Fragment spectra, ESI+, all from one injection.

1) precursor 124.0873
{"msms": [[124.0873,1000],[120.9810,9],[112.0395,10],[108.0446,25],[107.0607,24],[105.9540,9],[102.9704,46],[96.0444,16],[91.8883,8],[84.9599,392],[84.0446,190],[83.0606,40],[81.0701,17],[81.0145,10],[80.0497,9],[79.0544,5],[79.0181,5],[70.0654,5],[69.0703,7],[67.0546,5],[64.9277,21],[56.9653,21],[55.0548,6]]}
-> Tentative composition C6H10N3+. This spectrum alone may not be enough to confirm it. RT 284 s.

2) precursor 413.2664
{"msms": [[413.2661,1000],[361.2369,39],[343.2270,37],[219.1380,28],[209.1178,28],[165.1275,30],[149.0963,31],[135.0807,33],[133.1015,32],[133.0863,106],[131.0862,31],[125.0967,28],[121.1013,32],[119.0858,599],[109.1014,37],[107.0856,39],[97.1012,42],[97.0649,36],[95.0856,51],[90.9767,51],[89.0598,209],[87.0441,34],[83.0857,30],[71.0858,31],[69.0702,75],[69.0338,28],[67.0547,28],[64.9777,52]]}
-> Peaks explained: 119.0858 C9H11+, 97.1012 C7H13+, 95.0856 C7H11+, 69.0702 C5H9+. Tentative composition C24H38NaO4+. RT 283 s.

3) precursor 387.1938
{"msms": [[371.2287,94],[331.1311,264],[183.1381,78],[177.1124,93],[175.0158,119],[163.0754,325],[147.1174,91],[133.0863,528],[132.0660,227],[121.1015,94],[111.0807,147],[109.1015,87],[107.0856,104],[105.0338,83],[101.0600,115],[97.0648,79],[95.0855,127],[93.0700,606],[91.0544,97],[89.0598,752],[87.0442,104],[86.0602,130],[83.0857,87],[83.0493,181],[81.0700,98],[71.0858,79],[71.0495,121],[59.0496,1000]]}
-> Losses from the precursor: C4H8 to 331.1311. Peaks explained: 331.1311 C17H24KO4+, 163.0754 C10H11O2+, 111.0807 C7H11O+, 93.0700 C7H9+, 83.0493 C5H7O+, 59.0496 C3H7O+. Tentative composition C21H32KO4+. RT 285 s.

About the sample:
Sample origin: Homo sapiens
Instrument: Q Exactive
Study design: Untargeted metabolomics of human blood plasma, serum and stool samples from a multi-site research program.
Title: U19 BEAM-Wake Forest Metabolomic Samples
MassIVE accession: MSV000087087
